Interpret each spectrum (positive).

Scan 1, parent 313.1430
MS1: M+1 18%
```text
57.0849 = 30
65.0387 = 117 C5H5+
91.0542 = 999 C7H7+
137.0460 = 107
149.0229 = 264 C8H5O3+
```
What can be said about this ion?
[M+H]+ of C19H20O4; probably Benzyl butyl phthalate, CCCCOC(=O)c1ccccc1C(=O)OCc1ccccc1 or a near isomer. Likely class: Benzene and substituted derivatives. It comes off at 6.5 min. Collision energy 57.
Structure candidates for C19H20O4 [M+H]+, most likely first: Benzyl butyl phthalate, CCCCOC(=O)c1ccccc1C(=O)OCc1ccccc1 0.84 | other 0.16

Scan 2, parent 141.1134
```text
50.0155 = 60
51.0232 = 323 C4H3+ loss of C2H10N4
53.0388 = 450 C4H5+ loss of C2H8N4
55.9456 = 126
56.9426 = 95
58.0653 = 127 C3H8N+ loss of C3H5N3
72.9374 = 96
73.0285 = 99
77.0386 = 201
85.0761 = 367 C4H9N2+ loss of C2H4N2
95.0492 = 999
98.0714 = 84 C4H8N3+ loss of C2H5N
105.0448 = 361
112.0869 = 574 C5H10N3+ loss of CH3N
113.9637 = 134
141.1133 = 480 precursor
```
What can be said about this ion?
[M+H]+ of C6H12N4; best candidate, uncertain: Methenamine, C1N2CN3CN1CN(C2)C3. Likely class: Diazinanes. The spectrum may be mixed. It comes off at 6.6 min. Collision energy 57.
Structure candidates for C6H12N4 [M+H]+, most likely first: Methenamine, C1N2CN3CN1CN(C2)C3 0.60 | 1,3,5,7-tetrazatricyclo[5.1.1.13,5]decane, C1N2CN1CN1CN(C1)C2 0.16 | 1,2,3,4,5,6,7,8-octahydropyrazino[2,3-b]pyrazine, C1CNC2=C(N1)NCCN2 0.04 | other 0.20

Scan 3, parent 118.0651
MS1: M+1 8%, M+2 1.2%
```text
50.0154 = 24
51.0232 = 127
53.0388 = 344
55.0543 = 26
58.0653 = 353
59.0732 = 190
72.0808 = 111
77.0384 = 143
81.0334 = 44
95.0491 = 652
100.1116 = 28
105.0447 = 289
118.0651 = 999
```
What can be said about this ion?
The ion is C8H8N+. It comes off at 6.6 min. Collision energy 57.

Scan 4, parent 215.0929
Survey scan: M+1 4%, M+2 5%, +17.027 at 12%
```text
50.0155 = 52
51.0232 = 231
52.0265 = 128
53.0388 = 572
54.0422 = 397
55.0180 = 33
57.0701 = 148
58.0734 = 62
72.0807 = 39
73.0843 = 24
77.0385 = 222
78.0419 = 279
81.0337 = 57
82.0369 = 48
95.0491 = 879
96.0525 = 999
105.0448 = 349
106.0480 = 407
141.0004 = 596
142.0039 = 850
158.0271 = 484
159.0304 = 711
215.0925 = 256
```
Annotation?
Mass differences fit C4H8 to 159.0304. Small ions: 105.0448 C6H5N2+, 95.0491 C6H7O+, 81.0337 C5H5O+, 77.0385 C6H5+, 57.0701 C4H9+, 53.0388 C4H5+, 51.0232 C4H3+. It comes off at 6.7 min. Collision energy 57.

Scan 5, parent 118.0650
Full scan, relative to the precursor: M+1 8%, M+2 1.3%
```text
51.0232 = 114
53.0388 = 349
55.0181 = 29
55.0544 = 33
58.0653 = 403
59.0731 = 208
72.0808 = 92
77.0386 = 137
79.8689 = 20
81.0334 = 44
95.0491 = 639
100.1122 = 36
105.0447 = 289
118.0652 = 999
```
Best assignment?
The ion is C8H8N+. It comes off at 6.5 min. Collision energy 57.

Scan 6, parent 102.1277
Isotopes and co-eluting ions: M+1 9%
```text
58.0653 = 147 C3H8N+ loss of C3H8
60.0809 = 45 C3H10N+ loss of C3H6
72.0808 = 31 C4H10N+ loss of C2H6
74.0965 = 181 C4H12N+ loss of C2H4
102.1277 = 999 precursor
```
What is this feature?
Likely Triethylamine, CCN(CC)CC (C6H15N, [M+H]+). Likely class: Organonitrogen compounds. It comes off at 6.5 min. Collision energy 57.
Structure candidates for C6H15N [M+H]+, most likely first: Triethylamine, CCN(CC)CC 0.76 | other 0.24

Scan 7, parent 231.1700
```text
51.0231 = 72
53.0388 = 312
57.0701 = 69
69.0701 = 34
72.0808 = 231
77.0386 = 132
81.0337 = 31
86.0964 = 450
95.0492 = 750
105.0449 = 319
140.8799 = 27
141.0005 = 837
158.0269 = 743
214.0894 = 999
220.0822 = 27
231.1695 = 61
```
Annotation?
Likely formula C11H22N2O3 ([M+H]+, ion C11H23N2O3+). Much of the strong signal is not assigned to this ion. The spectrum may be mixed. It comes off at 6.6 min. Collision energy 57.

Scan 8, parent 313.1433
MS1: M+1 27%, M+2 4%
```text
65.0387 = 142 C5H5+
74.0060 = 49
91.0542 = 999 C7H7+
93.0447 = 46
109.9269 = 39
110.0714 = 195
149.0232 = 233 C8H5O3+
156.0768 = 66
```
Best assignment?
[M+H]+ of C19H20O4; probably Benzyl butyl phthalate, CCCCOC(=O)c1ccccc1C(=O)OCc1ccccc1 or a near isomer. Likely class: Benzene and substituted derivatives. It comes off at 6.6 min. Collision energy 57.
Structure candidates for C19H20O4 [M+H]+, most likely first: Benzyl butyl phthalate, CCCCOC(=O)c1ccccc1C(=O)OCc1ccccc1 0.82 | other 0.18

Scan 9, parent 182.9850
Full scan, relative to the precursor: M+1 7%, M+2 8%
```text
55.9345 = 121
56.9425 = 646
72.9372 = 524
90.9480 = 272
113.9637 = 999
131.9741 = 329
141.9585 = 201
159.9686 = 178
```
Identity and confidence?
Likely inorganic or metal-containing ion. It comes off at 6.6 min. Collision energy 57.

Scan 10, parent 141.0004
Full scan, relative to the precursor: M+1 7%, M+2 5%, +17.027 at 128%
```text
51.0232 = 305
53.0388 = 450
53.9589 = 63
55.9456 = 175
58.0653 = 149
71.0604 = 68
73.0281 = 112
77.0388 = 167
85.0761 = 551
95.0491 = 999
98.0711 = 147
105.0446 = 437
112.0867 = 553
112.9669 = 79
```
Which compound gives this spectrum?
The ion is C6H5O2S+. Much of the strong signal is not assigned to this ion. It comes off at 6.5 min. Collision energy 57.

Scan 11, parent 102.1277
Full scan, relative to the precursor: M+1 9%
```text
58.0653 = 145 C3H8N+ loss of C3H8
69.0849 = 27
72.0810 = 48 C4H10N+ loss of C2H6
74.0964 = 159 C4H12N+ loss of C2H4
102.1276 = 999 precursor
```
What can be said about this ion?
Likely Triethylamine, CCN(CC)CC (C6H15N, [M+H]+). Likely class: Organonitrogen compounds. It comes off at 6.6 min. Collision energy 57.
Structure candidates for C6H15N [M+H]+, most likely first: Triethylamine, CCN(CC)CC 0.77 | other 0.23

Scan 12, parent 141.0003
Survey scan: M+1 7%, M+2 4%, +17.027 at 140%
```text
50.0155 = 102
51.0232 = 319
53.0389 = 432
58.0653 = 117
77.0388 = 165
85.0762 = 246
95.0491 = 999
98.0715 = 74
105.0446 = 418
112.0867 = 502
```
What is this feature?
The ion is C6H5O2S+. Much of the strong signal is not assigned to this ion. It comes off at 6.7 min. Collision energy 57.

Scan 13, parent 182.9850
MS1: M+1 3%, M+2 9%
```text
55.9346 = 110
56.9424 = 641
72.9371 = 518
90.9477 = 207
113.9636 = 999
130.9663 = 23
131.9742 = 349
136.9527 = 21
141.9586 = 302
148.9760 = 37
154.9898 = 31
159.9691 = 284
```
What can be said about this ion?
Likely inorganic or metal-containing ion. It comes off at 6.5 min. Collision energy 57.

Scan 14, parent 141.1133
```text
50.0377 = 66
51.0232 = 328 C4H3+ loss of C2H10N4
53.0387 = 540 C4H5+ loss of C2H8N4
58.0655 = 103 C3H8N+ loss of C3H5N3
77.0387 = 167
81.0331 = 79
85.0761 = 288 C4H9N2+ loss of C2H4N2
95.0490 = 999
98.0716 = 111 C4H8N3+ loss of C2H5N
104.0652 = 63
105.0447 = 413
112.0869 = 463 C5H10N3+ loss of CH3N
139.0869 = 67
141.1135 = 437 precursor
```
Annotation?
[M+H]+ of C6H12N4; best candidate, uncertain: Methenamine, C1N2CN3CN1CN(C2)C3. Likely class: Diazinanes. The spectrum may be mixed. It comes off at 6.6 min. Collision energy 57.
Structure candidates for C6H12N4 [M+H]+, most likely first: Methenamine, C1N2CN3CN1CN(C2)C3 0.60 | 1,3,5,7-tetrazatricyclo[5.1.1.13,5]decane, C1N2CN1CN1CN(C1)C2 0.16 | 1,2,3,4,5,6,7,8-octahydropyrazino[2,3-b]pyrazine, C1CNC2=C(N1)NCCN2 0.04 | other 0.20

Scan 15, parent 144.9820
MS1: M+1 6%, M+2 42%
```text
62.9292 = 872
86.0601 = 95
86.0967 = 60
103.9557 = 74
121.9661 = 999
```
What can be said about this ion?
Likely inorganic or metal-containing ion. It comes off at 6.5 min. Collision energy 57.

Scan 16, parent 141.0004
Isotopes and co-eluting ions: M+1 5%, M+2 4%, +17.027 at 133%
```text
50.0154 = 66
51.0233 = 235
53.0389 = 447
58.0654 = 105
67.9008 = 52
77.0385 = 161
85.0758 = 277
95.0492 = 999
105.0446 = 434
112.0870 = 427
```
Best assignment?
The ion is C6H5O2S+. Possibly formed in the source. Much of the strong signal is not assigned to this ion. It comes off at 6.6 min. Collision energy 57.

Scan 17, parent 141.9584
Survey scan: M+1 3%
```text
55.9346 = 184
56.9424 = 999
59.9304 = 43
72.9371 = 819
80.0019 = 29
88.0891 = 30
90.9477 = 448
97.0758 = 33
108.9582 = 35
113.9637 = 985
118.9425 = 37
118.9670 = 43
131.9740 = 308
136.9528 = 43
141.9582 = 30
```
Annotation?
Likely inorganic or metal-containing ion. It comes off at 6.5 min. Collision energy 57.

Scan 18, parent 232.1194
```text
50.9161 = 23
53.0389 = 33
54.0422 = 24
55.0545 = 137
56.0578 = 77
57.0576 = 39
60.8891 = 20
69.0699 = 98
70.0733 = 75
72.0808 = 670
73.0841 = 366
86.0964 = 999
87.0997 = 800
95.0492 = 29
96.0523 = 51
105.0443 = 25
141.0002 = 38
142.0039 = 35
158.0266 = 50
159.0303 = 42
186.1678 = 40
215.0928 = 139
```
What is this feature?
The ion is C10H19N2O2S+. The selected precursor is its M+1 isotope peak. The spectrum may be mixed. It comes off at 6.6 min. Collision energy 57.

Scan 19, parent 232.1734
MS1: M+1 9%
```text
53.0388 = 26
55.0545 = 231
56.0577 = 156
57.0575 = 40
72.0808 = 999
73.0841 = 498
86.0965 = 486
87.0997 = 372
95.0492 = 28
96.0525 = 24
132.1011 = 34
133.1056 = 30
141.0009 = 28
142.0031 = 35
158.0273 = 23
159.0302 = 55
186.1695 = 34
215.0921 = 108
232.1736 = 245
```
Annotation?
[M+H]+ of C11H22N2O3; a weak lead is ValylIsoleucine, CCC(C)C(NC(=O)C(N)C(C)C)C(=O)O or something close to it. Likely class: Carboxylic acids and derivatives. The selected precursor is its M+1 isotope peak. It comes off at 6.5 min. Collision energy 57.

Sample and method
Species: Homo sapiens
MS platform: Thermo Q Exactive HF hybrid Orbitrap
Study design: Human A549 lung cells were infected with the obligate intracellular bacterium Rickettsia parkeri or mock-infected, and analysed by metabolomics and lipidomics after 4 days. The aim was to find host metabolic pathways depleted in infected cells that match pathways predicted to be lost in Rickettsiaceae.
Time: 4 days
Strain: A549
Treatment: mock infection (DMEM only)
Material: A549 cells
Run details: genotype: Human
Title: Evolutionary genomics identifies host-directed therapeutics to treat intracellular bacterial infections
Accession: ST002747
